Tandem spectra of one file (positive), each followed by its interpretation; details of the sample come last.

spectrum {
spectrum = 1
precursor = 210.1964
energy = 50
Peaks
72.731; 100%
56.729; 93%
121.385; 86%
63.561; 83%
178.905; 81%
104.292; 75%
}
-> Tentative composition C12H24N3+. A better scan would help confirm this. Some main peaks are unassigned, so the spectrum may be mixed. The spectrum may be mixed. Observed at 701 s.

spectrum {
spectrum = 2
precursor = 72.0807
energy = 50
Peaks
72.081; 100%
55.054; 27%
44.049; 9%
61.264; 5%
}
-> C4H10N+; most likely C4H9N as [M+H]+. No structure assigned. Observed at 702 s.
Assigned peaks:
44.049: C2H6N+ (C2H4 lost)
55.054: C4H7+ (NH3 lost)
72.081: C4H10N+ (precursor)
Candidates, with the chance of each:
Pyrrolidine, C1CCNC1 as [M+H]+ 0.22
1-aminobutan-2-ol, CCC(O)CN as [M+H-H2O]+ 0.03
other 0.75

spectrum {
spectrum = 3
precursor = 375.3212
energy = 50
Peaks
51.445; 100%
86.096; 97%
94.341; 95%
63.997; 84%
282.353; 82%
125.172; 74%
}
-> Tentative composition C20H43N2O4+. Some main peaks are unassigned, so the spectrum may be mixed. Observed at 702 s.

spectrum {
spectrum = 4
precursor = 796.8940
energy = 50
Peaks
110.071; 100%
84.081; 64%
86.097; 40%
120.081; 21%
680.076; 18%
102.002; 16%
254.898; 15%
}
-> Low-mass fragments fit 110.071 C5H8N3+, 86.097 C5H12N+, 84.081 C5H10N+. Often a marker: 110.071 (histidine immonium), 86.097 (leucine or isoleucine immonium), 84.081 (lysine or pipecolate immonium); isomers are possible. Observed at 702 s.

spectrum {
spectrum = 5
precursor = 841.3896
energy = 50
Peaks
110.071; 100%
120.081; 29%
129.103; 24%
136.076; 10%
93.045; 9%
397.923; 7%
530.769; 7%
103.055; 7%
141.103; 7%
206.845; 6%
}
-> Low-mass fragments fit 141.103 C7H13N2O+, 136.076 C8H10NO+, 129.103 C6H13N2O+, 110.071 C5H8N3+, 93.045 C5H5N2+. Often a marker: 110.071 (histidine immonium); isomers are possible. The spectrum may be mixed. Observed at 702 s.

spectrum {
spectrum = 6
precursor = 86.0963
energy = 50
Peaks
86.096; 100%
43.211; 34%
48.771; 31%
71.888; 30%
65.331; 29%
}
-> Ion formula C5H12N+; adduct and structure open. A better scan would help confirm this. Observed at 702 s.

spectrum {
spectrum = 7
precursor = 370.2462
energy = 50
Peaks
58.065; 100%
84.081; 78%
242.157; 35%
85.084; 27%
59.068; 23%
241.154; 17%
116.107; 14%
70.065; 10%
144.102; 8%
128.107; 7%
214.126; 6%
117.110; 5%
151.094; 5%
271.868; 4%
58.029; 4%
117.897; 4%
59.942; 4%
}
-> Low-mass fragments fit 144.102 C7H14NO2+, 128.107 C7H14NO+, 116.107 C6H14NO+, 84.081 C5H10N+, 70.065 C4H8N+, 58.065 C3H8N+. Often a marker: 84.081 (lysine or pipecolate immonium); isomers are possible. The spectrum may be mixed. Observed at 702 s.

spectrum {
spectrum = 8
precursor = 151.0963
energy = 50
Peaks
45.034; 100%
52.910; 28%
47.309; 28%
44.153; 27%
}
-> C6H15O4+; most likely C6H14O4 as [M+H]+. No structure assigned. A better scan would help confirm this. Observed at 702 s.
Assigned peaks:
45.034: C2H5O+
Candidates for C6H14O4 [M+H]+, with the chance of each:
Triethylene glycol, OCCOCCOCCO 0.31
2,4-dimethoxybutane-1,3-diol, COCC(O)C(CO)OC 0.03
other 0.66

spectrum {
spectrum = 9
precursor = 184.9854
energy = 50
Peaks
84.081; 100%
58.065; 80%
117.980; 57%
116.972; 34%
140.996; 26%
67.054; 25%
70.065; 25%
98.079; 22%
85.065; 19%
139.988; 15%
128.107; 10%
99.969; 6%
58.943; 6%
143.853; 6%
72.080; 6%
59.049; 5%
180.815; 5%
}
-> Reads as inorganic or metal-containing ion. A better scan would help confirm this. The spectrum may be mixed. Observed at 702 s.

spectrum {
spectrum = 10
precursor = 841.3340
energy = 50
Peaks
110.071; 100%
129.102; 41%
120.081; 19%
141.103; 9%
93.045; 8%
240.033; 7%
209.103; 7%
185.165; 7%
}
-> Low-mass fragments fit 141.103 C7H13N2O+, 129.102 C6H13N2O+, 110.071 C5H8N3+, 93.045 C5H5N2+. Often a marker: 110.071 (histidine immonium); isomers are possible. The spectrum may be mixed. Observed at 703 s.

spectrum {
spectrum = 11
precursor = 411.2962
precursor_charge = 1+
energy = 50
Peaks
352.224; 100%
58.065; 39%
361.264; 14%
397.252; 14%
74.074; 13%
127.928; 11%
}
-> Ion formula C21H39N4O4+; adduct and structure open. A better scan would help confirm this. Observed at 703 s.
Assigned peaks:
58.065: C3H8N+
352.224: C18H30N3O4+ (C3H9N lost)

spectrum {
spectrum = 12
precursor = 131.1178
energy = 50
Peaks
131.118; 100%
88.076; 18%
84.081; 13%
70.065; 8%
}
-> C6H15N2O+; most likely C6H14N2O as [M+H]+. No structure assigned. Observed at 703 s.
Assigned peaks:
70.065: C4H8N+ (C2H7NO lost)
84.081: C5H10N+ (CH5NO lost)
88.076: C4H10NO+ (C2H5N lost)
131.118: C6H15N2O+ (precursor)
Candidates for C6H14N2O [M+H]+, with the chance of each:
1-Piperazineethanol, OCCN1CCNCC1 0.15
other 0.85

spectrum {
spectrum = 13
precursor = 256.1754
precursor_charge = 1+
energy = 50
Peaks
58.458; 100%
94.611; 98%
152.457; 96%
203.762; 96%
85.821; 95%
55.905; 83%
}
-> Tentative composition C10H26NO6+. Another ion of the same compound would help confirm this. Some main peaks are unassigned, so the spectrum may be mixed. Observed at 703 s.

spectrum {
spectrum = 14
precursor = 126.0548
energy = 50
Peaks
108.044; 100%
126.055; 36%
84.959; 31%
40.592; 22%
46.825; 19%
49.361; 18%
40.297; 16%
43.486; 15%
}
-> C6H8NO2+; most likely C6H7NO2 as [M+H]+. No structure assigned. The spectrum may be mixed. Observed at 703 s.

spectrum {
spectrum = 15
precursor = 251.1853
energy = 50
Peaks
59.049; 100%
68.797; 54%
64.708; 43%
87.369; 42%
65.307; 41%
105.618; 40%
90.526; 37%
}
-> Tentative composition C12H27O5+. A better scan would help confirm this. Some main peaks are unassigned, so the spectrum may be mixed. Observed at 703 s.

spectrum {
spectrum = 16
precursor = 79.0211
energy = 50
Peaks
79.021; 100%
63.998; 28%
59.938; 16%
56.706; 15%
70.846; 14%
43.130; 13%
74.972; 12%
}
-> C2H7OS+; most likely C2H6OS as [M+H]+. No structure assigned. Observed at 703 s.

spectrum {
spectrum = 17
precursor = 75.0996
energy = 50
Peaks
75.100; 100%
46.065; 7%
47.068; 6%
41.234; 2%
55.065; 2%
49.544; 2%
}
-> Ion formula C4H12N+; adduct and structure open. What was isolated is the M+1 isotope of that ion. Observed at 703 s.

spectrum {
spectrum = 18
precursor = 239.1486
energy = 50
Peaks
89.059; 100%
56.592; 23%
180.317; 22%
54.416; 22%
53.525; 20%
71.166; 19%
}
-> Ion formula C10H23O6+; adduct and structure open. A better scan would help confirm this. Observed at 704 s.

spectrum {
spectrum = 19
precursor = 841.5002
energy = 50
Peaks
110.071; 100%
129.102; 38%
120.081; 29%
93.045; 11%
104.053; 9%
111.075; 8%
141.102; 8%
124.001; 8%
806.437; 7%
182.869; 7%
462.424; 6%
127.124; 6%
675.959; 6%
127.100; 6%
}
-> Low-mass fragments fit 141.102 C7H13N2O+, 129.102 C6H13N2O+, 120.081 C8H10N+, 110.071 C5H8N3+, 93.045 C5H5N2+. Often a marker: 120.081 (phenylalanine immonium), 110.071 (histidine immonium); isomers are possible. The spectrum may be mixed. Observed at 704 s.

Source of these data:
Organism or sample type: Homo sapiens (uninfected)
Instrument: Thermo Orbitrap Exploris 240
Time: 12 h
Material: red blood cells
Dose: 41 µM
Health: uninfected
Run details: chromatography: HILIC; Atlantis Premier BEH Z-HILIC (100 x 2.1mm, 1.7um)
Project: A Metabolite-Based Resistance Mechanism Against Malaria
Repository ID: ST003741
